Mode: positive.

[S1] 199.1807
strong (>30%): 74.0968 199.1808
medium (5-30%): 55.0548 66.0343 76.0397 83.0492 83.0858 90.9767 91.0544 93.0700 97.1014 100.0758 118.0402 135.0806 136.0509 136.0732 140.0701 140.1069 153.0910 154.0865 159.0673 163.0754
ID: Ion formula probably C11H23N2O+. Class: Organic carbonic acids and derivatives. tR 359 s.
Possible structures for C11H22N2O [M+H]+ (probability): 3-cyclohexyl-1,1-diethylurea, CCN(CC)C(=O)NC1CCCCC1: 21%; something else: 79%
Annotated peaks: 199.1808: C11H23N2O+ precursor; 140.1069: C8H14NO+ (loss of C3H9N); 100.0758: C5H10NO+ (loss of C6H13N); 97.1014: C7H13+; 93.0700: C7H9+; 91.0544: C7H7+; 83.0858: C6H11+; 83.0492: C5H7O+; 74.0968: C4H12N+; 66.0343: C4H4N+; 55.0548: C4H7+

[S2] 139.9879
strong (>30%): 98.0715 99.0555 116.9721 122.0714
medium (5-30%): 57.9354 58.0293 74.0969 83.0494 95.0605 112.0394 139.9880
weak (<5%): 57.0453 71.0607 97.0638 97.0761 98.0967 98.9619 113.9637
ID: Reads as inorganic or metal-containing ion. A better scan would help confirm this. tR 348 s.

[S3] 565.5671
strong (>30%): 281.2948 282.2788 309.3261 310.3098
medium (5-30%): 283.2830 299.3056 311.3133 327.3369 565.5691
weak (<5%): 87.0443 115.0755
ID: [M+H]+ of C36H72N2O2; probably N-[2-(hexadecanoylamino)ethyl]octadecanamide, CCCCCCCCCCCCCCCCCC(=O)NCCNC(=O)CCCCCCCCCCCCCCC or a near isomer. Class: Fatty Acyls. tR 344 s.
Possible structures for C36H72N2O2 [M+H]+ (probability): N-[2-(hexadecanoylamino)ethyl]octadecanamide, CCCCCCCCCCCCCCCCCC(=O)NCCNC(=O)CCCCCCCCCCCCCCC: 73%; something else: 27%
Annotated peaks: 565.5691: C36H73N2O2+ precursor; 327.3369: C20H43N2O+; 310.3098: C20H40NO+; 309.3261: C20H41N2+; 299.3056: C18H39N2O+; 282.2788: C18H36NO+; 281.2948: C18H37N2+; 87.0443: C4H7O2+

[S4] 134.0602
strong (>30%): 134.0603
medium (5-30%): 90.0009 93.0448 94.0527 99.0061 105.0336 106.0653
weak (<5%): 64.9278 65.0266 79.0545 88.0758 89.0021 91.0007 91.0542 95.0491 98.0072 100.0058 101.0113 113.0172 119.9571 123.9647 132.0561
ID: Ion C8H8NO+, likely [M+H]+ of C8H7NO; structure open. tR 362 s.
Possible structures for C8H7NO [M+H]+ (probability): 2-Oxindole, O=C1Cc2ccccc2N1: 31%; Isoindolin-1-one, OC1=NCc2ccccc21: 10%; 3-hydroxyindole, Oc1c[nH]c2ccccc12: 9%; something else: 50%
Annotated peaks: 134.0603: C8H8NO+ precursor; 106.0653: C7H8N+ (loss of CO); 105.0336: C7H5O+ (loss of CH3N); 95.0491: C6H7O+ (loss of C2HN); 91.0542: C7H7+ (loss of HNCO); 79.0545: C6H7+ (loss of C2HNO)

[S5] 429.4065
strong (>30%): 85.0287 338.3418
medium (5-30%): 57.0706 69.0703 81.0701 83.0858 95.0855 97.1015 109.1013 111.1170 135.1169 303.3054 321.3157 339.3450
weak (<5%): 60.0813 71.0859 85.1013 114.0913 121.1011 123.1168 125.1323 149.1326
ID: Composition C25H53N2O3+; not identified further. A better scan would help confirm this. tR 349 s.
Annotated peaks: 338.3418: C22H44NO+ (loss of C3H9NO2); 321.3157: C22H41O+; 303.3054: C22H39+; 135.1169: C10H15+; 111.1170: C8H15+; 109.1013: C8H13+; 97.1015: C7H13+; 95.0855: C7H11+; 85.0287: C4H5O2+; 83.0858: C6H11+; 81.0701: C6H9+; 69.0703: C5H9+; 57.0706: C4H9+

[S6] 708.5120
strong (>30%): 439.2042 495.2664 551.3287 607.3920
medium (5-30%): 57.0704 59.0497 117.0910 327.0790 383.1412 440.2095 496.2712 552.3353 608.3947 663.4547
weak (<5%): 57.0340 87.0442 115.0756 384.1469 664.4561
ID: Precursor loses C2H7N to 663.4547. Low-mass fragments fit 59.0497 C3H7O+, 57.0704 C4H9+. Candidate ion formulas, none certain: C37H76NO7P2+ (score 0.10, explains 97%). tR 362 s.

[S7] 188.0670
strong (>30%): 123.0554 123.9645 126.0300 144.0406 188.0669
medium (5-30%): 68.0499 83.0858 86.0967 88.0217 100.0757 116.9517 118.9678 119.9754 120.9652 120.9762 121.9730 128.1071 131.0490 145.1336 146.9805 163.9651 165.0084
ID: Ion formula probably C6H10N3O4+. tR 357 s.

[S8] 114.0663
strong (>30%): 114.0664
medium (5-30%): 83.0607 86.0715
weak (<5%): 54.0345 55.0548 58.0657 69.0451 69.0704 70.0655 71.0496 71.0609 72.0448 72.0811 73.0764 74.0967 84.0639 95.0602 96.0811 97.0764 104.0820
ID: Ion C4H8N3O+, likely [M+H]+ of C4H7N3O; structure open. tR 356 s.

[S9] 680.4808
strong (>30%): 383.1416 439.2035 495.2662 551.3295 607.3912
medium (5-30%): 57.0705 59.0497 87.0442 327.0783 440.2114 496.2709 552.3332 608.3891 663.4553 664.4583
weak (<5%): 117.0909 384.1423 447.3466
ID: [M+NH4]+ of C42H63O4P, probably Tris(2,4-di-tert-butylphenyl)phosphate, CC(C)(C)c1ccc(OP(=O)(Oc2ccc(C(C)(C)C)cc2C(C)(C)C)Oc2ccc(C(C)(C)C)cc2C(C)(C)C)c(C(C)(C)C)c1. Class: Organic phosphoric acids and derivatives. tR 351 s.
Possible structures for C42H63O4P [M+NH4]+ (probability): Tris(2,4-di-tert-butylphenyl)phosphate, CC(C)(C)c1ccc(OP(=O)(Oc2ccc(C(C)(C)C)cc2C(C)(C)C)Oc2ccc(C(C)(C)C)cc2C(C)(C)C)c(C(C)(C)C)c1: 86%; something else: 14%
Annotated peaks: 663.4553: C42H64O4P+ (loss of NH3); 608.3891: C37H55NO4P+ (loss of C5H12); 607.3912: C38H56O4P+ (loss of C4H11N); 551.3295: C34H48O4P+; 495.2662: C30H40O4P+; 439.2035: C26H32O4P+; 383.1416: C22H24O4P+; 327.0783: C18H16O4P+; 59.0497: C3H7O+; 57.0705: C4H9+

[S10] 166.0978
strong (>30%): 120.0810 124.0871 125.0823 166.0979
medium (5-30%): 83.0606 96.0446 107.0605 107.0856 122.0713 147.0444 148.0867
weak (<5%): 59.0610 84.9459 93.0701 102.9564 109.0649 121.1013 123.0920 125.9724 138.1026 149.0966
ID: Ion C8H12N3O+, likely [M+H]+ of C8H11N3O; structure open. tR 360 s.
Possible structures for C8H11N3O [M+H]+ (probability): N-(2,5-dimethylpyrimidin-4-yl)acetamide, CC(=O)Nc1nc(C)ncc1C (in silico): 9%; CC(=O)Nc1cnc(C)nc1C (in silico): 4%; CC(=O)Nc1nc(C)cnc1C (in silico): 4%; something else: 83%
Annotated peaks: 166.0979: C8H12N3O+ precursor; 148.0867: C8H10N3+ (loss of H2O); 124.0871: C6H10N3+ (loss of C2H2O); 122.0713: C6H8N3+ (loss of C2H4O); 109.0649: C7H9O+ (loss of CH3N3); 107.0605: C6H7N2+ (loss of C2H5NO); 96.0446: C5H6NO+ (loss of C3H6N2); 83.0606: C4H7N2+ (loss of C4H5NO)

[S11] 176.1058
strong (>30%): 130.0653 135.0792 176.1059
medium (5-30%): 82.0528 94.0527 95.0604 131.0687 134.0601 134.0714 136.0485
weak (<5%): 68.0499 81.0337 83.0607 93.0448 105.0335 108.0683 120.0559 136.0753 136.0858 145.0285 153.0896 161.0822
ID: Precursor loses C3H6 to 134.0601. Low-mass fragments fit 134.0714 C7H8N3+, 130.0653 C9H8N+. Possible markers: 130.0653 (indole methylene). tR 351 s.

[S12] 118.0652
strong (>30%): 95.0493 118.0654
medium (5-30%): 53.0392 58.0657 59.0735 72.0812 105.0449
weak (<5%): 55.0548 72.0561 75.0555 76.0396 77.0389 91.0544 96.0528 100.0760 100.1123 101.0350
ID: Composition C8H8N+; not identified further. tR 353 s.

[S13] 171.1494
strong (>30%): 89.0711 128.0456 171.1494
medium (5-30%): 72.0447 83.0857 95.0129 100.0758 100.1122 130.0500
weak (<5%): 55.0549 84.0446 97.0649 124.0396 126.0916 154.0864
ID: Ion formula probably C9H19N2O+. A better scan would help confirm this. tR 345 s.

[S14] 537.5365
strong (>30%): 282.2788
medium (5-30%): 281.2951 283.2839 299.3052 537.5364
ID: Tentatively N-[2-(hexadecanoylamino)ethyl]hexadecanamide, CCCCCCCCCCCCCCCC(=O)NCCNC(=O)CCCCCCCCCCCCCCC or a related isomer (C34H68N2O2, [M+H]+). Class: Fatty Acyls. tR 368 s.
Possible structures for C34H68N2O2 [M+H]+ (probability): N-[2-(hexadecanoylamino)ethyl]hexadecanamide, CCCCCCCCCCCCCCCC(=O)NCCNC(=O)CCCCCCCCCCCCCCC: 68%; something else: 32%
Annotated peaks: 537.5364: C34H69N2O2+ precursor; 299.3052: C18H39N2O+; 282.2788: C18H36NO+; 281.2951: C18H37N2+

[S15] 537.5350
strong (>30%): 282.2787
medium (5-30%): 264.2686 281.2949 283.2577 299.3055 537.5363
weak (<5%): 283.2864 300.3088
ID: Tentatively N-[2-(hexadecanoylamino)ethyl]hexadecanamide, CCCCCCCCCCCCCCCC(=O)NCCNC(=O)CCCCCCCCCCCCCCC or a related isomer (C34H68N2O2, [M+H]+). Class: Fatty Acyls. tR 346 s.
Possible structures for C34H68N2O2 [M+H]+ (probability): N-[2-(hexadecanoylamino)ethyl]hexadecanamide, CCCCCCCCCCCCCCCC(=O)NCCNC(=O)CCCCCCCCCCCCCCC: 67%; something else: 33%
Annotated peaks: 537.5363: C34H69N2O2+ precursor; 299.3055: C18H39N2O+; 282.2787: C18H36NO+; 281.2949: C18H37N2+; 264.2686: C18H34N+

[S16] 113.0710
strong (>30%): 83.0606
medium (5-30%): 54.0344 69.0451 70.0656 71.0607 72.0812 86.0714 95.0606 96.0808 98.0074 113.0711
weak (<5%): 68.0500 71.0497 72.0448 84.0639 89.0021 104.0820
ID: Ion C5H9N2O+, likely [M+H]+ of C5H8N2O; structure open. tR 345 s.
Annotated peaks: 113.0711: C5H9N2O+ precursor; 95.0606: C5H7N2+ (loss of H2O); 83.0606: C4H7N2+ (loss of CH2O); 71.0607: C3H7N2+ (loss of C2H2O); 70.0656: C4H8N+ (loss of HNCO); 69.0451: C3H5N2+ (loss of C2H4O); 54.0344: C3H4N+ (loss of C2H5NO)

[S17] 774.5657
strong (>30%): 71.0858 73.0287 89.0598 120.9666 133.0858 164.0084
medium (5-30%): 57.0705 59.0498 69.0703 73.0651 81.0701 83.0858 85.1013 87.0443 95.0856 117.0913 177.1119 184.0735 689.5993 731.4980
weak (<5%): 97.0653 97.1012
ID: Ion formula probably C42H81NO9P+. A better scan would help confirm this. tR 347 s.
Annotated peaks: 184.0735: C5H15NO4P+; 117.0913: C6H13O2+; 97.1012: C7H13+; 97.0653: C6H9O+; 95.0856: C7H11+; 87.0443: C4H7O2+; 85.1013: C6H13+; 83.0858: C6H11+; 81.0701: C6H9+; 73.0651: C4H9O+; 73.0287: C3H5O2+; 71.0858: C5H11+; 69.0703: C5H9+; 59.0498: C3H7O+; 57.0705: C4H9+

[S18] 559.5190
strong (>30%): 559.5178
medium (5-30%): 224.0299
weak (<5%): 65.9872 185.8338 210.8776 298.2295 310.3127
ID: Composition C34H68N2NaO2+; not identified further. Another ion of the same compound would help confirm this. tR 364 s.

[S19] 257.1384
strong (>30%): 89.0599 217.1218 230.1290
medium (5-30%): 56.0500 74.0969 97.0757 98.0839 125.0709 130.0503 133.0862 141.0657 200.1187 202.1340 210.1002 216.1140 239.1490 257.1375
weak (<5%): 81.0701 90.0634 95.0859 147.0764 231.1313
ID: Low-mass fragments fit 97.0757 C5H9N2+, 89.0599 C4H9O2+, 74.0969 C4H12N+, 56.0500 C3H6N+. Possible markers: 89.0599 (polyethylene glycol unit). tR 358 s.

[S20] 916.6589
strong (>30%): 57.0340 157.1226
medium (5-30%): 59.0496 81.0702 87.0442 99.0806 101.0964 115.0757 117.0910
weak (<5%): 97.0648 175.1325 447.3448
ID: Tentatively CCCCCCCCC=CCCCCCCCC(=O)OCCOCCOCCOCCOCCOCCOCCOCCOCCOCCOCCOCCOCCOCCO or a related isomer (C46H90O16, [M+NH4]+). A better scan would help confirm this. tR 346 s.
Possible structures for C46H90O16 [M+NH4]+ (probability): CCCCCCCCC=CCCCCCCCC(=O)OCCOCCOCCOCCOCCOCCOCCOCCOCCOCCOCCOCCOCCOCCO: 68%; something else: 32%
Annotated peaks: 157.1226: C9H17O2+; 117.0910: C6H13O2+; 115.0757: C6H11O2+; 101.0964: C6H13O+; 99.0806: C6H11O+; 87.0442: C4H7O2+; 81.0702: C6H9+; 59.0496: C3H7O+; 57.0340: C3H5O+

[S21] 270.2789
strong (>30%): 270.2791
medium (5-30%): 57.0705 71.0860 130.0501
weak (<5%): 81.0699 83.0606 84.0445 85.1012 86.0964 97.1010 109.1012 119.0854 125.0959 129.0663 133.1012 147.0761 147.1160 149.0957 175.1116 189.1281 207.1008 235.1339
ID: Ion formula probably C17H36NO+. tR 350 s.
Annotated peaks: 270.2791: C17H36NO+ precursor; 125.0959: C8H13O+; 109.1012: C8H13+; 97.1010: C7H13+; 86.0964: C5H12N+; 85.1012: C6H13+; 81.0699: C6H9+; 71.0860: C5H11+; 57.0705: C4H9+

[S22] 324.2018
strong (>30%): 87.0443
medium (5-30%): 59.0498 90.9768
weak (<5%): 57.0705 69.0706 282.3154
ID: Ion C14H30NO7+, likely [M+NH4]+ of C14H26O7; structure open. tR 369 s.
Annotated peaks: 87.0443: C4H7O2+; 59.0498: C3H7O+

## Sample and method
Source: Homo sapiens
Mass spectrometer: Q Exactive
Study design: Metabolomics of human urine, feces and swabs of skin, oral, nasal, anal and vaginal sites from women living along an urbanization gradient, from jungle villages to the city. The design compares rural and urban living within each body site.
This injection: material: urine; method: C18 positive ESI, Q Exactive; extract: methanol; clinical group: healthy
Data set: Amerindians UrbanizationGradient
Keywords: feces, urine, skin, urban
MassIVE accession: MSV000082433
